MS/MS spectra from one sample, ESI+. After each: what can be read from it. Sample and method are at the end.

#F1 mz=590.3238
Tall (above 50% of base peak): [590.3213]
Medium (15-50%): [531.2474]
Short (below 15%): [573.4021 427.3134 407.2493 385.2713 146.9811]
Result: Tentatively the lipid LPC 22:6 (C30H50NO7P, [M+Na]+). Confidence 0.63. Eluted at 1.1 min.

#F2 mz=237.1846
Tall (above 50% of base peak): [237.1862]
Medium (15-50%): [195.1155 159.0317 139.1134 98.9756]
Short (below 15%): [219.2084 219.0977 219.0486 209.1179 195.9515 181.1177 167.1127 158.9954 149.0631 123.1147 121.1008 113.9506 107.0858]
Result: By mass alone: 121.1008 C9H13+, 107.0858 C8H11+. Eluted at 1.0 min.

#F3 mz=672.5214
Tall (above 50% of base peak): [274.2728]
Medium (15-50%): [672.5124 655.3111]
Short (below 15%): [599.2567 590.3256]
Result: Candidate ion formulas, none certain: C41H70NO6+ (40% of fragment height). Eluted at 1.2 min.

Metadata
Sample origin: Mus musculus
Study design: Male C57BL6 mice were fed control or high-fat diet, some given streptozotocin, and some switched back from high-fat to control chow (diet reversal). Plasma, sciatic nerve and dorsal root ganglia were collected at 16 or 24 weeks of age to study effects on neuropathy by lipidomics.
Treatment: high-fat diet
Time: 24 weeks of age
Material: dorsal root ganglia
Strain: C57BL/6
Title: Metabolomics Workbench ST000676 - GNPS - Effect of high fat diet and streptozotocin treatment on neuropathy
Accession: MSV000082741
